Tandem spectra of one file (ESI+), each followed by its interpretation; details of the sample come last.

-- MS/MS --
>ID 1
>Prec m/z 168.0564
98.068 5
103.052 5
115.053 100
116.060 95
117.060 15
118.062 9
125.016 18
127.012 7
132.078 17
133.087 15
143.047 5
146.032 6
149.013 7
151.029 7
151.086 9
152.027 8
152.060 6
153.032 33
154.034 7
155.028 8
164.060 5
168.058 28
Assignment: Tentative composition C9H11ClN+. Another ion of the same compound would help confirm this. Much of the strong signal is not assigned to this ion. Elutes at 4.3 min.

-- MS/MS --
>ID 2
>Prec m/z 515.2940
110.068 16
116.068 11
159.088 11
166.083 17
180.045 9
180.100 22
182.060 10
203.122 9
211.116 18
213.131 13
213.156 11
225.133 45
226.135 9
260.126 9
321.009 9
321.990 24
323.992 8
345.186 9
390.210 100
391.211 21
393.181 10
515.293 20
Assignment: Unassigned. Elutes at 4.3 min.

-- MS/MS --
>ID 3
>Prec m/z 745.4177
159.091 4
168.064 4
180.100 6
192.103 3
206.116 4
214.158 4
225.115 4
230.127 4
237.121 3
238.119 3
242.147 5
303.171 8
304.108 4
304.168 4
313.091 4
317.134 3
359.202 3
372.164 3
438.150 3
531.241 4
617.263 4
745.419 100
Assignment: Tentative composition C32H66NaO17+. Another ion of the same compound would help confirm this. Elutes at 4.4 min.

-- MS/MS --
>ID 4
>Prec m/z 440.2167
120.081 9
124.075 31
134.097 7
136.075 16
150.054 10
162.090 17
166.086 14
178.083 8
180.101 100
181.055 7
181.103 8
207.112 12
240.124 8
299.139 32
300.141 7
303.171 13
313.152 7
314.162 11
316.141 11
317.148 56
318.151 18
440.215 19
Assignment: Tentative composition C24H30N3O5+. (p = 0.54). Elutes at 4.5 min.
Assigned peaks: 440.215 = C24H30N3O5+ precursor | 317.148 = C17H21N2O4+ | 316.141 = C17H20N2O4+• | 313.152 = C18H21N2O3+ | 303.171 = C17H23N2O3+ | 299.139 = C17H19N2O3+ | 207.112 = C11H15N2O2+ | 180.101 = C10H14NO2+ | 166.086 = C9H12NO2+ | 162.090 = C10H12NO+ | 150.054 = C8H8NO2+ | 136.075 = C8H10NO+ | 124.075 = C7H10NO+ | 120.081 = C8H10N+

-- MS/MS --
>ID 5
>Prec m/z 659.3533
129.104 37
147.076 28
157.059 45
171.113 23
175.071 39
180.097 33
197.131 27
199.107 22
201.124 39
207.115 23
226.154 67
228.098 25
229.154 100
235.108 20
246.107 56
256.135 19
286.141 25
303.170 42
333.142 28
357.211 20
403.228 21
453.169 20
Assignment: By mass alone: 147.076 C5H11N2O3+. Elutes at 4.5 min.

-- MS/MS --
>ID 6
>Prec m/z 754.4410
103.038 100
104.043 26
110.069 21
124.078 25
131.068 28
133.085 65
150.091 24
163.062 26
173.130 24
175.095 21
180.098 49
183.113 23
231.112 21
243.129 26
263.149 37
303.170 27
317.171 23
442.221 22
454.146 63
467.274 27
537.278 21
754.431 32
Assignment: By mass alone: 150.091 C9H12NO+, 103.038 C4H7O3+. Elutes at 4.5 min.

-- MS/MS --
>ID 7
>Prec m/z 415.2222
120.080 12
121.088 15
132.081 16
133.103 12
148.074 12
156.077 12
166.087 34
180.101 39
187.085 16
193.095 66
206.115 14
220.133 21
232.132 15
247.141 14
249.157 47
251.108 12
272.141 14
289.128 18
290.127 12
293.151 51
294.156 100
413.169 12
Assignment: Formula candidates: C23H31N2O5+ (score 0.44, explains 83%). By mass alone: 132.081 C9H10N+, 120.080 C8H10N+. Elutes at 4.5 min.

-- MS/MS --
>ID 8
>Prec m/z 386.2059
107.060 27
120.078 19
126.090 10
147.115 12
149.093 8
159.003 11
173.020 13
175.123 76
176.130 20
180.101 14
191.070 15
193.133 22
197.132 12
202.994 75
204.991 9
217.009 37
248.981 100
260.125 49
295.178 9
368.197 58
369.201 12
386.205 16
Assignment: Tentative composition C21H28N3O4+. Elutes at 4.5 min.

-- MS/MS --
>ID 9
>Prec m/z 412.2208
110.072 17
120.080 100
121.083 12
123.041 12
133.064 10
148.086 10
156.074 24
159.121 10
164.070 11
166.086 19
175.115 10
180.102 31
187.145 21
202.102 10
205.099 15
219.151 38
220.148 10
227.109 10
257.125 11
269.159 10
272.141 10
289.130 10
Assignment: Tentative composition C23H30N3O4+. A better scan would help confirm this. (p = 0.59). Elutes at 4.6 min.
Assigned peaks: 272.141 = C20H18N+ | 205.099 = C16H13+ | 180.102 = C10H14NO2+ | 166.086 = C9H12NO2+ | 164.070 = C9H10NO2+ | 148.086 = C8H10N3+ | 133.064 = C9H9O+ | 120.080 = C8H10N+
Candidates for C23H29N3O4 [M+H]+, with the chance of each: Val-Phe-Phe, CC(C)C(N)C(=O)NC(Cc1ccccc1)C(=O)NC(Cc1ccccc1)C(=O)O 20% | Phe-Val-Phe, CC(C)C(NC(=O)C(N)Cc1ccccc1)C(=O)NC(Cc1ccccc1)C(=O)O 6% | Phe-Phe-Val, CC(C)C(NC(=O)C(Cc1ccccc1)NC(=O)C(N)Cc1ccccc1)C(=O)O 5% | none of these 69%

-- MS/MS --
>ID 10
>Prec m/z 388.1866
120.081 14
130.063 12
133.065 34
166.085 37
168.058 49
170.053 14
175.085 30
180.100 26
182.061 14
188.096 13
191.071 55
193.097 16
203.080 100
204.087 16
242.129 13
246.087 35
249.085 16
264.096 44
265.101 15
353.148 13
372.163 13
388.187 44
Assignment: Tentative composition C20H26N3O5+. A better scan would help confirm this. (p = 0.85). Elutes at 4.6 min.
Assigned peaks: 388.187 = C20H26N3O5+ precursor | 353.148 = C20H21N2O4+ | 264.096 = C12H14N3O4+ | 249.085 = C12H13N2O4+ | 246.087 = C12H12N3O3+ | 204.087 = C8H14NO5+ | 203.080 = C11H11N2O2+ | 193.097 = C10H13N2O2+ | 191.071 = C14H9N+• | 175.085 = C10H11N2O+ | 166.085 = C9H12NO2+ | 133.065 = C9H9O+ | 120.081 = C8H10N+

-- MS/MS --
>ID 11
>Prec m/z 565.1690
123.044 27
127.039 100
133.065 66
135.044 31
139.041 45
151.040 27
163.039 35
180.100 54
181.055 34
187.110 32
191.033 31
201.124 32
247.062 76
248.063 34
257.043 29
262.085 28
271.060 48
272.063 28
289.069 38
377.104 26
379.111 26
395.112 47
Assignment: Tentative composition C30H29O11+. A better scan would help confirm this. Elutes at 4.6 min.

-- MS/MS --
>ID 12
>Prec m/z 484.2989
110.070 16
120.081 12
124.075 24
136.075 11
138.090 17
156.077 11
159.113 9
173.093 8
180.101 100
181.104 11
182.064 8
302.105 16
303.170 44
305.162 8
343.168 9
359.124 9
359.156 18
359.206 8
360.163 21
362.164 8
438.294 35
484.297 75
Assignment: Mass differences fit CH2O2 to 438.294. By mass alone: 110.070 C5H8N3+. Commonly read as 110.070 (histidine immonium), though other structures fit. Elutes at 4.7 min.

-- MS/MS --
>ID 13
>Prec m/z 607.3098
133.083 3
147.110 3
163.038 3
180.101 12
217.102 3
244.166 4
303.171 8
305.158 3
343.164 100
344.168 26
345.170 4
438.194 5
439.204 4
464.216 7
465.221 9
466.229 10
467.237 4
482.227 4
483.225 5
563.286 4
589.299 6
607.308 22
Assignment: Ion C33H43N4O7+, likely [M+H]+ of C33H42N4O7; structure open. (p = 0.81). Elutes at 4.8 min.
Assigned peaks: 607.308 = C33H43N4O7+ precursor | 589.299 = C33H41N4O6+ | 483.225 = C30H31N2O4+ | 466.229 = C26H32N3O5+ | 464.216 = C26H30N3O5+ | 343.164 = C19H23N2O4+ | 180.101 = C10H14NO2+

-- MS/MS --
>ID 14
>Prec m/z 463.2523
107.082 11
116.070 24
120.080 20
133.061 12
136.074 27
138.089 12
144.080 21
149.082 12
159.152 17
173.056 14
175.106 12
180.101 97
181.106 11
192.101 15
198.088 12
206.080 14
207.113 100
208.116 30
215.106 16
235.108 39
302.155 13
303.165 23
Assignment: By mass alone: 144.080 C10H10N+, 120.080 C8H10N+, 116.070 C5H10NO2+. Commonly read as 120.080 (phenylalanine immonium), though other structures fit. Elutes at 4.8 min.

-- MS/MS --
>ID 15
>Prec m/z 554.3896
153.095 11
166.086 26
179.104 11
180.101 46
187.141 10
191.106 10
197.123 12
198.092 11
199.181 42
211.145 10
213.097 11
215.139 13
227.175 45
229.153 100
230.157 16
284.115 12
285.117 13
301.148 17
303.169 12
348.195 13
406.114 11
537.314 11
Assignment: Ion C28H52N5O6+, likely [M+H]+ of C28H51N5O6; structure open. A better scan would help confirm this. (p = 0.89). Elutes at 4.8 min.
Assigned peaks: 303.169 = C17H23N2O3+ | 301.148 = C12H21N4O5+ | 285.117 = C11H17N4O5+ | 284.115 = C19H14N3+ | 227.175 = C12H23N2O2+ | 215.139 = C10H19N2O3+ | 213.097 = C8H13N4O3+ | 199.181 = C11H23N2O+ | 198.092 = C13H12NO+ | 197.123 = C5H17N4O4+ | 191.106 = C12H15O2+ | 180.101 = C10H14NO2+ | 179.104 = C9H13N3O+• | 166.086 = C9H12NO2+

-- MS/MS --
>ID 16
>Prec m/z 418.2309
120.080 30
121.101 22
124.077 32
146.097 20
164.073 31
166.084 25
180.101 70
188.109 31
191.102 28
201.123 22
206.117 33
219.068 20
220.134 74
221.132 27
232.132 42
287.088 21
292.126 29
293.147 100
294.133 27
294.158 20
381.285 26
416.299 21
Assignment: By mass alone: 121.101 C9H13+, 120.080 C8H10N+. Commonly read as 120.080 (phenylalanine immonium), though other structures fit. Elutes at 4.9 min.

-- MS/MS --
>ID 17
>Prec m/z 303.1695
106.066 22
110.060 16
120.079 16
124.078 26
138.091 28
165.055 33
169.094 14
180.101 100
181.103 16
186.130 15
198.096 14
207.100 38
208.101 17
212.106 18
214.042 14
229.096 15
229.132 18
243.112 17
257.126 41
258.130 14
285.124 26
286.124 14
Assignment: Tentative composition C17H23N2O3+. (p = 0.53). Elutes at 4.9 min.
Assigned peaks: 257.126 = C15H17N2O2+ | 243.112 = C14H15N2O2+ | 229.132 = C14H17N2O+ | 229.096 = C13H13N2O2+ | 212.106 = C14H14NO+ | 207.100 = C12H15O3+ | 180.101 = C10H14NO2+ | 165.055 = C9H9O3+ | 138.091 = C8H12NO+ | 120.079 = C8H10N+ | 110.060 = C6H8NO+ | 106.066 = C7H8N+

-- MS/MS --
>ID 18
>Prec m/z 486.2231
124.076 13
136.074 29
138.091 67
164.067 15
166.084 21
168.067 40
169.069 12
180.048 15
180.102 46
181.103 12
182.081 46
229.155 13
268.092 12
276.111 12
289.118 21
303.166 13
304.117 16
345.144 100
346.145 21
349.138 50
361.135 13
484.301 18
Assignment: By mass alone: 138.091 C8H12NO+, 124.076 C7H10NO+. Elutes at 4.9 min.

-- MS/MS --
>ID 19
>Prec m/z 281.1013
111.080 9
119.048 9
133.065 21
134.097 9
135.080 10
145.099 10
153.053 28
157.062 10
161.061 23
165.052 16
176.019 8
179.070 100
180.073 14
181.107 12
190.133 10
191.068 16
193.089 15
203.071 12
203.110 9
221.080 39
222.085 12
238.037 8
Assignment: Mass differences fit C2H4O2 to 221.080. By mass alone: 134.097 C9H12N+. Elutes at 5.0 min.

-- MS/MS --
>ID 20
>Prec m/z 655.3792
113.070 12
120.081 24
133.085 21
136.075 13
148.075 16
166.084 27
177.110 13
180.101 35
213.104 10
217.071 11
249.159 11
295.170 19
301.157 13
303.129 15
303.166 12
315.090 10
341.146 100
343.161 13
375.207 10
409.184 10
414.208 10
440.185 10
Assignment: By mass alone: 120.081 C8H10N+, 113.070 C5H9N2O+. Commonly read as 120.081 (phenylalanine immonium), though other structures fit. Elutes at 5.0 min.

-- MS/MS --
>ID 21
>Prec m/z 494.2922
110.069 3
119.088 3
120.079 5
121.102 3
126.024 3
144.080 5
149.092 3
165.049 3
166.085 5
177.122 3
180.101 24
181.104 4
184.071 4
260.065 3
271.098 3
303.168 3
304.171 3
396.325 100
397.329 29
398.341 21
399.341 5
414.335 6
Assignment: Tentative composition C27H44NO5S+. (p = 0.80). Elutes at 5.0 min.
Assigned peaks: 414.335 = C27H44NO2+ | 398.341 = C27H44NO+ | 396.325 = C27H42NO+ | 180.101 = C10H14NO2+ | 166.085 = C9H12NO2+ | 144.080 = C10H10N+

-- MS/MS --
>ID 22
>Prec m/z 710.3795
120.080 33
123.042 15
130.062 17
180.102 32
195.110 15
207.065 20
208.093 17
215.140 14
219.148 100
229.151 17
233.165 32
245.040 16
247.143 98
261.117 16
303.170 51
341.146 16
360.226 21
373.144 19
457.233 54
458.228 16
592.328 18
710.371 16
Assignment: By mass alone: 120.080 C8H10N+. Commonly read as 120.080 (phenylalanine immonium), though other structures fit. Elutes at 5.0 min.

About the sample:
Listed for the study as a whole: Homo sapiens, Rattus norvegicus
Acquired on: maXis
Preparation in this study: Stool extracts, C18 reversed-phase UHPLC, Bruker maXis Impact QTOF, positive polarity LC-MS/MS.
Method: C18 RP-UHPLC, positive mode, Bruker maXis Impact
Material: stool
Data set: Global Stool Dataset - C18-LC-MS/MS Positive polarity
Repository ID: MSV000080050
